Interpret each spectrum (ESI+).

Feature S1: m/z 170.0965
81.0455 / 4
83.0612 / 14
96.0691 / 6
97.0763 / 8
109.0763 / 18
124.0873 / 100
Ion formula C12H12N+; adduct and structure open. This scan alone may not settle the call. Elutes at 0.6 min.

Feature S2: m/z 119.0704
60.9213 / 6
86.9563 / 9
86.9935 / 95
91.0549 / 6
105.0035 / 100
Ion C5H11O3+, likely [M+H]+ of C5H10O3; structure open. Some main peaks are unassigned, so the spectrum may be mixed. Elutes at 0.5 min.

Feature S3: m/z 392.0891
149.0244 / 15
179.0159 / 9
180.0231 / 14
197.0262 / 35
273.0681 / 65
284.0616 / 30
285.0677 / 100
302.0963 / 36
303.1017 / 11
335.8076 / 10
Ranked ion formulas (unconfirmed): C15H17F3N3O4S+ 0.78; C15H19N3NaO6S+ 0.11. The first would be C15H16F3N3O4S as [M+H]+. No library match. Elutes at 0.7 min.

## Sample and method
Acquired on: Thermo Fusion
Run type: standard
Material: metabolite standards
Data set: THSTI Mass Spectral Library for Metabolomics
